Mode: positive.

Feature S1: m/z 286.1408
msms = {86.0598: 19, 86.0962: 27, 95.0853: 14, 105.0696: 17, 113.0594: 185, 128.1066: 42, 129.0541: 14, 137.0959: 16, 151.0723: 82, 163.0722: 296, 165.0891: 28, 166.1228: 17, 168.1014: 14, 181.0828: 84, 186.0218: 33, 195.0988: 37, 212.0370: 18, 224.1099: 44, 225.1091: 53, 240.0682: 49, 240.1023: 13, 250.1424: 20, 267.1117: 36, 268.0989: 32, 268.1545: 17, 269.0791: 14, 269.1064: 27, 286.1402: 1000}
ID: Likely formula C15H21NO3 ([M+Na]+, ion C15H21NNaO3+). Eluted at 199 s.
Assigned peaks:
m/z 86.0598 C4H8NO+
m/z 86.0962 C5H12N+
m/z 95.0853 C7H11+ loss of C8H10NNaO3
m/z 105.0696 C8H9+ loss of C7H12NNaO3
m/z 113.0594 C6H9O2+ loss of C9H12NNaO
m/z 128.1066 C7H14NO+ loss of C8H7NaO2
m/z 129.0541 C6H9O3+ loss of C9H12NNa
m/z 137.0959 C9H13O+ loss of C6H8NNaO2
m/z 151.0723 C7H12NaO2+ loss of C8H9NO
m/z 163.0722 C8H12NaO2+ loss of C7H9NO
m/z 165.0891 C8H14NaO2+ loss of C7H7NO
m/z 166.1228 C10H16NO+ loss of C5H5NaO2
m/z 168.1014 C9H14NO2+ loss of C6H7NaO
m/z 181.0828 C8H14NaO3+ loss of C7H7N
m/z 195.0988 C9H16NaO3+ loss of C6H5N
m/z 250.1424 C14H20NO3+ loss of CHNa
m/z 286.1402 C15H21NNaO3+ (precursor)

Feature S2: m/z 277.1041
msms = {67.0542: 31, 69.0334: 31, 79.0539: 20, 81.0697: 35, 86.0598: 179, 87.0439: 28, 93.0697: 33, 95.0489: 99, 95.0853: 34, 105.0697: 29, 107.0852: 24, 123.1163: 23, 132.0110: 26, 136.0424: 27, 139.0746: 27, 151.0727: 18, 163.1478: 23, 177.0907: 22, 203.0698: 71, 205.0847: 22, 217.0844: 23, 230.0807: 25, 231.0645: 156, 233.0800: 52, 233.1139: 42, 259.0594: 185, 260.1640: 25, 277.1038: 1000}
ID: Composition C13H18NaO5+; not identified further. This ion alone may not settle the call. Eluted at 202 s.

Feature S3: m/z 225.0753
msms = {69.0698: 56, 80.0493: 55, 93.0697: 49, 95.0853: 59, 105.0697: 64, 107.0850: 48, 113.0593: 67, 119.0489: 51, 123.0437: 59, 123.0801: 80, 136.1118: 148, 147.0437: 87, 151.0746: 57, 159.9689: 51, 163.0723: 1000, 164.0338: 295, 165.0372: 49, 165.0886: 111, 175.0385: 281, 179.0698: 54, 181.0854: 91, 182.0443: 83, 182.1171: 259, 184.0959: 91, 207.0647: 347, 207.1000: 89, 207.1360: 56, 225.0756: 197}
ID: Composition C11H13O5+; not identified further. Some main peaks are unassigned, so the spectrum may be mixed. Eluted at 202 s.

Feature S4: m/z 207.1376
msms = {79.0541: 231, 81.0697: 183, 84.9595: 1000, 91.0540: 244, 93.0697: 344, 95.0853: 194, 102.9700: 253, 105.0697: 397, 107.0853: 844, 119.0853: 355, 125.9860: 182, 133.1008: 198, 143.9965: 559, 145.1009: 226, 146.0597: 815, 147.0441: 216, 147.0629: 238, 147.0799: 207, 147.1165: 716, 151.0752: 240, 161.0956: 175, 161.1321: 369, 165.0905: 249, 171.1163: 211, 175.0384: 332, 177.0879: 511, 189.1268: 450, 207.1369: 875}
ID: Mass differences fit H2O to 189.1268, C3H6 to 165.0905, CH2O2 to 161.1321, C2H4O2 to 147.1165. Small ions: 161.1321 C12H17+, 151.0752 C9H11O2+, 147.1165 C11H15+, 145.1009 C11H13+, 133.1008 C10H13+, 119.0853 C9H11+, 107.0853 C8H11+, 105.0697 C8H9+, 95.0853 C7H11+, 93.0697 C7H9+, 91.0540 C7H7+, 81.0697 C6H9+, 79.0541 C6H7+. Possible markers: 91.0540 (benzyl or tropylium). Eluted at 204 s.

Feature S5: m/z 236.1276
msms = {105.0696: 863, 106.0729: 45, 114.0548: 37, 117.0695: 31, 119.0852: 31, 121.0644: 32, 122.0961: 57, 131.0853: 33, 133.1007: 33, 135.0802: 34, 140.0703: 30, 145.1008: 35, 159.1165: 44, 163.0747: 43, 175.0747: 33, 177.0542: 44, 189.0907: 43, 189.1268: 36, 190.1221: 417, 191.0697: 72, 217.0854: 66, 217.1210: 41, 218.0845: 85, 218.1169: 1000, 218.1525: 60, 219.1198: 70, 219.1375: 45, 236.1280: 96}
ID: Tentatively 5-oxo-5-(2-phenylethylamino)pentanoic acid, O=C(O)CCCC(=O)NCCc1ccccc1 (C13H17NO3, [M+H]+). Eluted at 207 s.
Chance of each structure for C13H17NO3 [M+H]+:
5-oxo-5-(2-phenylethylamino)pentanoic acid, O=C(O)CCCC(=O)NCCc1ccccc1 (0.59)
other (0.41)
Assigned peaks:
m/z 105.0696 C8H9+ loss of C5H9NO3
m/z 122.0961 C8H12N+ loss of C5H6O3
m/z 159.1165 C12H15+ loss of CH3NO3
m/z 163.0747 C10H11O2+ loss of C3H7NO
m/z 177.0542 C10H9O3+ loss of C3H9N
m/z 189.0907 C12H13O2+ loss of CH5NO
m/z 190.1221 C12H16NO+ loss of CH2O2
m/z 191.0697 C11H11O3+ loss of C2H7N
m/z 218.1169 C13H16NO2+ loss of H2O
m/z 236.1280 C13H18NO3+ (precursor)

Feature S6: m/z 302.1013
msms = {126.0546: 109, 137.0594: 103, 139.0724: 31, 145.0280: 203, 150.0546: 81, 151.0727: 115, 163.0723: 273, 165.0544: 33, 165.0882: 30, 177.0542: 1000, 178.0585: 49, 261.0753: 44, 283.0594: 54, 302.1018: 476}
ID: Best ion formula, uncertain: C16H16NO5+. Eluted at 207 s.
Assigned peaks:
m/z 126.0546 C6H8NO2+ loss of C10H8O3
m/z 137.0594 C8H9O2+ loss of C8H7NO3
m/z 145.0280 C9H5O2+ loss of C7H11NO3
m/z 150.0546 C8H8NO2+ loss of C8H8O3
m/z 177.0542 C10H9O3+ loss of C6H7NO2
m/z 261.0753 C14H13O5+ loss of C2H3N
m/z 302.1018 C16H16NO5+ (precursor)

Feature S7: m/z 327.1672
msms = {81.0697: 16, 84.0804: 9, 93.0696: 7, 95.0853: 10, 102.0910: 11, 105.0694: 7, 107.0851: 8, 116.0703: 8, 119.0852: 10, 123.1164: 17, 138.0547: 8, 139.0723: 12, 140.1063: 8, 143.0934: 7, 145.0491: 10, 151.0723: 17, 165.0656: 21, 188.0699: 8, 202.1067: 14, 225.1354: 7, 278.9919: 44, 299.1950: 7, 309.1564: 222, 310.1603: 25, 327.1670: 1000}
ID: Likely formula C17H24N2O3 ([M+Na]+, ion C17H24N2NaO3+). Eluted at 210 s.
Assigned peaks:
m/z 81.0697 C6H9+
m/z 95.0853 C7H11+
m/z 102.0910 C5H12NO+
m/z 119.0852 C9H11+
m/z 123.1164 C9H15+
m/z 139.0723 C6H12NaO2+ loss of C11H12N2O
m/z 151.0723 C7H12NaO2+ loss of C10H12N2O
m/z 165.0656 C8H9N2O2+ loss of C9H15NaO
m/z 309.1564 C17H22N2NaO2+ loss of H2O
m/z 327.1670 C17H24N2NaO3+ (precursor)

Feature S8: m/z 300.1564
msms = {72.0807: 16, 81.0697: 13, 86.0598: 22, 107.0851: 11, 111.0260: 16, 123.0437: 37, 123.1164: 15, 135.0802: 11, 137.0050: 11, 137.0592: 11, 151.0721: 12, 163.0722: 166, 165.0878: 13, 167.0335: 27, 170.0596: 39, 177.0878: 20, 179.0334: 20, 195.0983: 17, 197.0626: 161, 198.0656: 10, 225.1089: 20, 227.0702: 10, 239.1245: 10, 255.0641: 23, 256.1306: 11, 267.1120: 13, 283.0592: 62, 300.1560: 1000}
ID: Likely formula C16H23NO3 ([M+Na]+, ion C16H23NNaO3+). Eluted at 211 s.

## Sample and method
Source: Alternaria
Acquired on: Q Exactive
Study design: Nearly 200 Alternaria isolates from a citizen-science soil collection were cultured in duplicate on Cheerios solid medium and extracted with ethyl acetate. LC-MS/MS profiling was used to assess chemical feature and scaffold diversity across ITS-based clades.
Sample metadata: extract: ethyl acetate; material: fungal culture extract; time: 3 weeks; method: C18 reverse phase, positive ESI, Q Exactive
Title: Chemical and Genetic Fungal Diversity
MassIVE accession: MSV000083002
